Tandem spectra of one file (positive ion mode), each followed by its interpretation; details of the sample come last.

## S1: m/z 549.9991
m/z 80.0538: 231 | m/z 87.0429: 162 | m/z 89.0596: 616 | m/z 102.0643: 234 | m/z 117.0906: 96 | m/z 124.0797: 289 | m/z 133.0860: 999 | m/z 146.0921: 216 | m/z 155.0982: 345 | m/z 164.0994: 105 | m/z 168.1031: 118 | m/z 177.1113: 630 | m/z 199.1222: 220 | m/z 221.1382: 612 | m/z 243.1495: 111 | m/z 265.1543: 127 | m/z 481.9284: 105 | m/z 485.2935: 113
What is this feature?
Small ions: 117.0906 C6H13O2+, 89.0596 C4H9O2+, 87.0429 C4H7O2+. Often a marker: 89.0596 (polyethylene glycol unit); isomers are possible. It comes off at 5.5 min.

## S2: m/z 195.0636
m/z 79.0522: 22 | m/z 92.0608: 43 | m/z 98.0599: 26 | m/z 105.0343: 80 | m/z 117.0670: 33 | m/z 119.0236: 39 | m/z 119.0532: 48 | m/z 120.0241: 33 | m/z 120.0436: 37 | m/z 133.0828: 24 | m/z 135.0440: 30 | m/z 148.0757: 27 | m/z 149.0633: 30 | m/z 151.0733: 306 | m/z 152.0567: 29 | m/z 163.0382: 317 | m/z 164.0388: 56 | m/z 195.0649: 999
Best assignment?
Mass differences fit CO2 to 151.0733. It comes off at 5.6 min.

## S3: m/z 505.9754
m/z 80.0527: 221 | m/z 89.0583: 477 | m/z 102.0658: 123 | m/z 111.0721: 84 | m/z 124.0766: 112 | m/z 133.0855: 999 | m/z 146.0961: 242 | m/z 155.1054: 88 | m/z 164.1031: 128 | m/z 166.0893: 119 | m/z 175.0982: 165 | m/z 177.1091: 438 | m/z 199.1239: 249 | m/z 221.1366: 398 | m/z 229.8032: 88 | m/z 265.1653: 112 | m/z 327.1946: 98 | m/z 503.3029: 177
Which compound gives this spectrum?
Small ions: 155.1054 C9H15O2+, 146.0961 C10H12N+, 133.0855 C6H13O3+. Often a marker: 133.0855 (polyethylene glycol unit); isomers are possible. It comes off at 5.4 min.

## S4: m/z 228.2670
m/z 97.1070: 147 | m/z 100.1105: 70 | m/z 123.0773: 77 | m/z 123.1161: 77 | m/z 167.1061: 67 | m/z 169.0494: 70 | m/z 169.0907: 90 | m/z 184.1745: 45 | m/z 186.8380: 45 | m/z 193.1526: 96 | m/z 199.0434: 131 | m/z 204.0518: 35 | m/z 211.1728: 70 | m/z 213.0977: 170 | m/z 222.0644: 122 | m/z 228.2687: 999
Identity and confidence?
Unknown. It comes off at 6.2 min.

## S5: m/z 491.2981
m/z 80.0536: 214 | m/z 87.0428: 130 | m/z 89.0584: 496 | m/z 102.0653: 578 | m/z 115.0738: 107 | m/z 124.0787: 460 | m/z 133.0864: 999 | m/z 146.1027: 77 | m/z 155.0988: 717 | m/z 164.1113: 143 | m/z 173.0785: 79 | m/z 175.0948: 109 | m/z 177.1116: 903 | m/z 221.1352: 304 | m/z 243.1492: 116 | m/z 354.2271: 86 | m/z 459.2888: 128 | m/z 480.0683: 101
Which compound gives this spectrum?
Small ions: 102.0653 C3H8N3O+, 89.0584 C4H9O2+, 87.0428 C4H7O2+. Often a marker: 89.0584 (polyethylene glycol unit); isomers are possible. It comes off at 5.4 min.

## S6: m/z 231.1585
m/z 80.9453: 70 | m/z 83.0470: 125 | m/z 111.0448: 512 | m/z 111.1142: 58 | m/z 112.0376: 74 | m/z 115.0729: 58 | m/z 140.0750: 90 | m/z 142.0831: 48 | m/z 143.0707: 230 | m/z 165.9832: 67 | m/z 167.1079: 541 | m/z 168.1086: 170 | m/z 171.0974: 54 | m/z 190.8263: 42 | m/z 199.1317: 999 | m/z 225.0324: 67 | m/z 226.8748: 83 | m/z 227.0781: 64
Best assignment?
Mass differences fit CH4O to 199.1317. The ion is C12H23O4+. This scan alone may not settle the call. It comes off at 5.8 min.

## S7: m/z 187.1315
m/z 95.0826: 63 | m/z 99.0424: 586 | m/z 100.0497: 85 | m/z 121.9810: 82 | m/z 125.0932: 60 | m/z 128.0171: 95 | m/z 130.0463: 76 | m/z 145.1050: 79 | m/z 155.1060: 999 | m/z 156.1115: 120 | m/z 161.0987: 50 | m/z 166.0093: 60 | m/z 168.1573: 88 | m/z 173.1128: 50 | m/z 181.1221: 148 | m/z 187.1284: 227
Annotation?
Small ions: 155.1060 C9H15O2+. It comes off at 5.5 min.

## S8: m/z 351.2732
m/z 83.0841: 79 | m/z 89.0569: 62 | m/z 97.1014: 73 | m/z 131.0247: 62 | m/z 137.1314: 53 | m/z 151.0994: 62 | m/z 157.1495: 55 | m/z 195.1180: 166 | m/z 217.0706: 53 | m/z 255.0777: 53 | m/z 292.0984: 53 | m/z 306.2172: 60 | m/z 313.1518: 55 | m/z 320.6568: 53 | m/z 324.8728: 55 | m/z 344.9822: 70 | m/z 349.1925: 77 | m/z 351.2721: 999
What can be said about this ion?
Best ion formula, uncertain: C18H39O6+. This scan alone may not settle the call. It comes off at 5.8 min.

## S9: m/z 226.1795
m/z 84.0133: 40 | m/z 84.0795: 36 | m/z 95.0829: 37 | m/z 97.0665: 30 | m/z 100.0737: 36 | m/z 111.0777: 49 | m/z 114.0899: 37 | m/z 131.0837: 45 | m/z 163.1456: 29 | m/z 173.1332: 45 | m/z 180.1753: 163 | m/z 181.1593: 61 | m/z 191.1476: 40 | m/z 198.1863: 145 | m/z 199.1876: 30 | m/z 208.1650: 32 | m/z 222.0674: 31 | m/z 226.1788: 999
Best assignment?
Fragments: 131.0837 C10H11+, 114.0899 C6H12NO+, 84.0795 C5H10N+. Best ion formula, uncertain: C13H24NO2+. It comes off at 5.6 min.

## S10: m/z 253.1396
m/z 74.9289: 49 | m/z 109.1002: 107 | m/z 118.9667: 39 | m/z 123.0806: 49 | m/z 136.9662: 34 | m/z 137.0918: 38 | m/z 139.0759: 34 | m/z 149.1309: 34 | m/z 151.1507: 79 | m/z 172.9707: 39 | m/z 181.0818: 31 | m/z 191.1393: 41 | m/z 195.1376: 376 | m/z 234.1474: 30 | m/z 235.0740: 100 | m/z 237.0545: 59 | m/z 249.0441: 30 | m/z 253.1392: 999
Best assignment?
Best ion formula, uncertain: C12H22NaO4+. Another ion of the same compound would help confirm this. It comes off at 5.9 min.

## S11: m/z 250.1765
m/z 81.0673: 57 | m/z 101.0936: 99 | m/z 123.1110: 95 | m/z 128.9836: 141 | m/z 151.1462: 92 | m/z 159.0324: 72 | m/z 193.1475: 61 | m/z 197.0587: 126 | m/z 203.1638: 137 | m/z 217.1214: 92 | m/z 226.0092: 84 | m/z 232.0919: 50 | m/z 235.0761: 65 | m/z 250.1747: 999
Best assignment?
Best ion formula, uncertain: C13H25NNaO2+. Another ion of the same compound would help confirm this. It comes off at 6.1 min.

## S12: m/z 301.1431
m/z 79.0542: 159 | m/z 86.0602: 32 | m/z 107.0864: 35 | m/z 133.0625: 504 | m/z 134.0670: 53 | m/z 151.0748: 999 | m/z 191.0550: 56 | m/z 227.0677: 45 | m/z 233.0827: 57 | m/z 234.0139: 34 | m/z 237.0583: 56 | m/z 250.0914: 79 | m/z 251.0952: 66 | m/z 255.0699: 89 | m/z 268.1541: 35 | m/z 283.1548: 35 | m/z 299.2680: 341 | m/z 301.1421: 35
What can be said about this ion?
The ion at 151.0748 would be the monomer if this is a proton-bound dimer. Small ions: 151.0748 C9H11O2+, 79.0542 C6H7+. It comes off at 5.4 min.

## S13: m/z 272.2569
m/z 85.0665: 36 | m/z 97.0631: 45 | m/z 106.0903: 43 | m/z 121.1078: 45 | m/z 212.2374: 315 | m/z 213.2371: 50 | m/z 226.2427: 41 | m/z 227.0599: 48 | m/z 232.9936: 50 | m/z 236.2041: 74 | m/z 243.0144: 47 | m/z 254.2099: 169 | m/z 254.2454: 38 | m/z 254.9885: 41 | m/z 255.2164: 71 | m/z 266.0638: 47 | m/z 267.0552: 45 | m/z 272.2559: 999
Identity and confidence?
Mass differences fit H2O to 254.2454. Best ion formula, uncertain: C16H34NO2+. This scan alone may not settle the call. It comes off at 6.5 min.

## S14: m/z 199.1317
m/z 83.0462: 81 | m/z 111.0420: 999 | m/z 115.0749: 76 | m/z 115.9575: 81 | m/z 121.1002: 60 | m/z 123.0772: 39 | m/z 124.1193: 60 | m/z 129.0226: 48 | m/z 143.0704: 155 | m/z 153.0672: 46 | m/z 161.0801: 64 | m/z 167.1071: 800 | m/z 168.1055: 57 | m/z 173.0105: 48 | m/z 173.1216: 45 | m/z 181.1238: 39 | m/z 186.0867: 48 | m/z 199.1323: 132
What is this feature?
Best ion formula, uncertain: C11H19O3+. Possibly formed in the source. It comes off at 5.7 min.

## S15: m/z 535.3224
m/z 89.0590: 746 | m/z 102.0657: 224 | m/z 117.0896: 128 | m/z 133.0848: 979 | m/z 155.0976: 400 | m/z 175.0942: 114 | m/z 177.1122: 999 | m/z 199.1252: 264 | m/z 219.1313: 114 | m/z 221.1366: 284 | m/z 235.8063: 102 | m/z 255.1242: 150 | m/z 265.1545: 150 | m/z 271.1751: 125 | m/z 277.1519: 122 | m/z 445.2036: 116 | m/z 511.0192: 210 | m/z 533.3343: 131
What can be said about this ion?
Small ions: 133.0848 C6H13O3+, 102.0657 C3H8N3O+, 89.0590 C4H9O2+. Often a marker: 133.0848 (polyethylene glycol unit), 89.0590 (polyethylene glycol unit); isomers are possible. It comes off at 5.5 min.

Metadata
Source given for the study: Sediment community
MS platform: maXis
Study design: Standards and controls accompanying a study of the metabolome of Belizean sediment. The runs include pure compound standards, a resin blank and sediment extracts made with different solvents.
This injection: method: maXis; material: sediment extract; extract: methanol
Data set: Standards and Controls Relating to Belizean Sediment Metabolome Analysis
Tags: Sediment metabolome
